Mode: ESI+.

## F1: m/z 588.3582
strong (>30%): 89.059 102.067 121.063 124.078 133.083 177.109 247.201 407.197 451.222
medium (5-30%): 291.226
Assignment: Low-mass fragments fit 89.059 C4H9O2+. Possible markers: 89.059 (polyethylene glycol unit). Retention 6.9 min.

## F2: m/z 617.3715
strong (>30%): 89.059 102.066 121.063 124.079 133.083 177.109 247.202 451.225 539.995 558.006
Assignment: Low-mass fragments fit 89.059 C4H9O2+. Possible markers: 89.059 (polyethylene glycol unit). Retention 6.9 min.

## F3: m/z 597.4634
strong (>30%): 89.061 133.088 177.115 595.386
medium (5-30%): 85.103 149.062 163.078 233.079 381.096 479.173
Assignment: Likely formula C31H64O10 ([M+H]+, ion C31H65O10+). Likely class: Organooxygen compounds. A better scan would help confirm this. Estimated probability 0.87. Retention 7.3 min.
Possible structures for C31H64O10 [M+H]+ (probability): CCCCCCCCCCCCCOCCOCCOCCOCCOCCOCCOCCOCCOCCO (0.21); CC(C)CCCCCCCCCCOCCOCCOCCOCCOCCOCCOCCOCCOCCO (0.03); CCCCCCCCCCC(C)COCCOCCOCCOCCOCCOCCOCCOCCOCCO (0.03); other (0.73)
Peaks: 85.103 C6H13+; 89.061 C4H9O2+; 133.088 C6H13O3+; 149.062 C9H9O2+; 177.115 C8H17O4+

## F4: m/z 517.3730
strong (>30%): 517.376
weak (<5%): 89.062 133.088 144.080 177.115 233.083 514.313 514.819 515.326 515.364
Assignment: Best ion formula, uncertain: C26H54NaO8+. A better scan would help confirm this. Retention 7.3 min.

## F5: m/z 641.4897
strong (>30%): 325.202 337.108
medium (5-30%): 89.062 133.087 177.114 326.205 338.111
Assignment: Best ion formula, uncertain: C33H69O11+. A better scan would help confirm this. Estimated probability 0.86. Retention 7.4 min.
Peaks: 133.087 C6H13O3+; 177.114 C8H17O4+; 325.202 C18H29O5+

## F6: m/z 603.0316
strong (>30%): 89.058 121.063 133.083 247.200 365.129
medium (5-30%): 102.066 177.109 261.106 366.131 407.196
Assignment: Low-mass fragments fit 89.058 C4H9O2+. Possible markers: 89.058 (polyethylene glycol unit). Retention 6.9 min.

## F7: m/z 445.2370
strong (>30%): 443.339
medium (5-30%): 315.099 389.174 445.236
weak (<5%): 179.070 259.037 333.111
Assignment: Best ion formula, uncertain: C20H39NaO7P+. Some main peaks are unassigned, so the spectrum may be mixed. Retention 7.5 min.

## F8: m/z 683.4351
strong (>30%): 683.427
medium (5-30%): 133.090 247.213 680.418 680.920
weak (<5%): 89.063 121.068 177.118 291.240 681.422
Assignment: Best ion formula, uncertain: C35H64NaO11+. A better scan would help confirm this. Retention 7.0 min.

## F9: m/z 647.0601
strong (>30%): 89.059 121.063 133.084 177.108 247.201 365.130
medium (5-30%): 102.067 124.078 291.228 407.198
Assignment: Low-mass fragments fit 124.078 C7H10NO+, 89.059 C4H9O2+. Possible markers: 89.059 (polyethylene glycol unit). Retention 6.8 min.

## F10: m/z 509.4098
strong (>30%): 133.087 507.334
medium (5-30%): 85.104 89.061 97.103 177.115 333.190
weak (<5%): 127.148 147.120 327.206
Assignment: Best ion formula, uncertain: C27H57O8+. A better scan would help confirm this. Some main peaks are unassigned, so the spectrum may be mixed. Retention 7.3 min.

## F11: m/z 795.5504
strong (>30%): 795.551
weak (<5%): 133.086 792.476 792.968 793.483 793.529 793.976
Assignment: Best ion formula, uncertain: C39H80NaO14+. This ion alone may not settle the call. Retention 7.2 min.

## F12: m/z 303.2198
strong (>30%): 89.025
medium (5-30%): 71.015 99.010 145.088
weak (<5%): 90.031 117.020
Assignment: Likely formula C16H30O5 ([M+H]+, ion C16H31O5+). A better scan would help confirm this. Estimated probability 0.80. Retention 7.4 min.
Possible structures for C16H30O5 [M+H]+ (probability): dibutyl 2-butoxybutanedioate, CCCCOC(=O)CC(OCCCC)C(=O)OCCCC (0.42); bis(2-methylpropyl) 2-(2-methylpropoxy)butanedioate, CC(C)COC(=O)CC(OCC(C)C)C(=O)OCC(C)C (0.07); other (0.51)
Peaks: 89.025 C3H5O3+; 145.088 C7H13O3+

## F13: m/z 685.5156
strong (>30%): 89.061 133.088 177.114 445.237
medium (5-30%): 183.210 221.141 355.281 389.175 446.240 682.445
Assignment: Likely formula C35H72O12 ([M+H]+, ion C35H73O12+). A better scan would help confirm this. Estimated probability 0.71. Retention 7.5 min.
Possible structures for C35H72O12 [M+H]+ (probability): CCCCCCCCCCCCCOCCOCCOCCOCCOCCOCCOCCOCCOCCOCCOCCO (0.27); CC(C)CCCCCCCCCCOCCOCCOCCOCCOCCOCCOCCOCCOCCOCCOCCO (0.03); other (0.70)
Peaks: 89.061 C4H9O2+; 133.088 C6H13O3+; 177.114 C8H17O4+; 183.210 C13H27+; 221.141 C10H21O5+

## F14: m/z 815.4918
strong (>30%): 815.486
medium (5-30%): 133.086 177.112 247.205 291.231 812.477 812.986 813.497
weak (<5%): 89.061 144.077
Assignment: Low-mass fragments fit 89.061 C4H9O2+. Possible markers: 89.061 (polyethylene glycol unit). Retention 6.9 min.

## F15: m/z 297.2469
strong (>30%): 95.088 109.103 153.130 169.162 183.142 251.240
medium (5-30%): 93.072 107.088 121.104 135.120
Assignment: Precursor loses CH2O2 to 251.240. Low-mass fragments fit 153.130 C10H17O+, 93.072 C7H9+. Retention 7.1 min.

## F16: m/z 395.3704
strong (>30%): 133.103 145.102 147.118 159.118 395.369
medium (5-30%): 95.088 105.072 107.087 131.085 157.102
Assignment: Likely formula C29H50O2 ([M+H-2H2O]+, ion C29H47+). Estimated probability 0.90. Retention 7.9 min.
Peaks: 95.088 C7H11+; 105.072 C8H9+; 107.087 C8H11+; 131.085 C10H11+; 133.103 C10H13+; 145.102 C11H13+; 147.118 C11H15+; 157.102 C12H13+; 159.118 C12H15+; 395.369 C29H47+ precursor

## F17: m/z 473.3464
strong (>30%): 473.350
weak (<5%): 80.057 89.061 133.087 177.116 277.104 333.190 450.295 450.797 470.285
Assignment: Best ion formula, uncertain: C24H50NaO7+. A better scan would help confirm this. Retention 7.3 min.

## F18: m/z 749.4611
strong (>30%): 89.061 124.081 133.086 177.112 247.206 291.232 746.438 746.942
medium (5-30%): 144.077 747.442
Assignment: Low-mass fragments fit 89.061 C4H9O2+. Possible markers: 89.061 (polyethylene glycol unit). Retention 6.9 min.

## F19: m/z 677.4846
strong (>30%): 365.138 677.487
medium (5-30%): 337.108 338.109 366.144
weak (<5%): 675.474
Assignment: Best ion formula, uncertain: C34H70NaO11+. This ion alone may not settle the call. Retention 7.8 min.

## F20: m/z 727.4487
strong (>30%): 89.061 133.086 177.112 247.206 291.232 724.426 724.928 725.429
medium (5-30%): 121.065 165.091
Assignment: Low-mass fragments fit 89.061 C4H9O2+. Possible markers: 89.061 (polyethylene glycol unit). Retention 6.9 min.

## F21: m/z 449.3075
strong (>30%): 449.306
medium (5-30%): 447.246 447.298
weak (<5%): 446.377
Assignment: Best ion formula, uncertain: C28H42NaO3+. This ion alone may not settle the call. Retention 8.0 min.

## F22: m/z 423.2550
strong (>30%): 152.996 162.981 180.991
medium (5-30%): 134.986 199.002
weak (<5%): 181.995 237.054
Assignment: Tentatively dibutyl 2-dibutoxyphosphorylbutanedioate, CCCCOC(=O)CC(C(=O)OCCCC)P(=O)(OCCCC)OCCCC (C20H39O7P, [M+H]+). A better scan would help confirm this. Estimated probability 0.55. Retention 7.5 min.
Possible structures for C20H39O7P [M+H]+ (probability): dibutyl 2-dibutoxyphosphorylbutanedioate, CCCCOC(=O)CC(C(=O)OCCCC)P(=O)(OCCCC)OCCCC (0.55); other (0.45)
Peaks: 134.986 C3H4O4P+; 152.996 C3H6O5P+; 162.981 C4H4O5P+; 180.991 C4H6O6P+; 237.054 C8H14O6P+

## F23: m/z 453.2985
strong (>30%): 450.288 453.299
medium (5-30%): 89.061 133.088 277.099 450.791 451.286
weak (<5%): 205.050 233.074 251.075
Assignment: Best ion formula, uncertain: C27H42NaO4+. This ion alone may not settle the call. Retention 7.2 min.

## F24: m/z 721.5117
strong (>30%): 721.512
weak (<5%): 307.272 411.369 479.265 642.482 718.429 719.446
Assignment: Best ion formula, uncertain: C36H74NaO12+. This ion alone may not settle the call. Retention 8.0 min.

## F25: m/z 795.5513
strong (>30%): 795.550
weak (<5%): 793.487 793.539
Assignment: Best ion formula, uncertain: C39H80NaO14+. This ion alone may not settle the call. Retention 7.3 min.

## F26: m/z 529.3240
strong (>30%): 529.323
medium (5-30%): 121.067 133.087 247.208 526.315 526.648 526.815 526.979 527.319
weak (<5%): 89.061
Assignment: Ion formula C26H51NaO7P+; adduct and structure open. This ion alone may not settle the call. Retention 7.1 min.

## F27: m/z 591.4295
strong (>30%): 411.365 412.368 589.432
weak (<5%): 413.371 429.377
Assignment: Likely formula C35H58O7 ([M+H]+, ion C35H59O7+). A better scan would help confirm this. Estimated probability 0.86. Retention 8.0 min.
Possible structures for C35H58O7 [M+H]+ (probability): CCC(CCC(C)C1CCC2C3C(=O)C=C4CC(OC5OC(CO)C(O)C(O)C5O)CCC4(C)C3CCC12C)C(C)C (0.38); other (0.62)
Peaks: 411.365 C29H47O+

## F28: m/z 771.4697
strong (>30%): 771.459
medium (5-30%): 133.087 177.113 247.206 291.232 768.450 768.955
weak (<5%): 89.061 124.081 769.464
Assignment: Low-mass fragments fit 89.061 C4H9O2+. Possible markers: 89.061 (polyethylene glycol unit). Retention 6.9 min.

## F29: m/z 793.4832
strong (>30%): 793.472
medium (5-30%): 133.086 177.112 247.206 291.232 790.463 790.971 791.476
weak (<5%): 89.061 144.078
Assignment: Low-mass fragments fit 89.061 C4H9O2+. Possible markers: 89.061 (polyethylene glycol unit). Retention 6.9 min.

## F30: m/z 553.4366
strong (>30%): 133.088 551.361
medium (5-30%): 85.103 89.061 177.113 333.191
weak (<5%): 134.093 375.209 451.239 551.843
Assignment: Best ion formula, uncertain: C29H61O9+. A better scan would help confirm this. Retention 7.3 min.

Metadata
Sample origin: Homo sapiens
Mass spectrometer: maXis
Study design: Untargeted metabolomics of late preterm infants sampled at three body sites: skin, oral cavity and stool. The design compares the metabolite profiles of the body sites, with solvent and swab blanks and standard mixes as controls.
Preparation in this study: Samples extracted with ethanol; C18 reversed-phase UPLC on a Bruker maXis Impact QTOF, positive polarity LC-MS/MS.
Method: C18 RP-UPLC maXis Impact positive mode
Clinical group: healthy late preterm infant
Material: skin swab
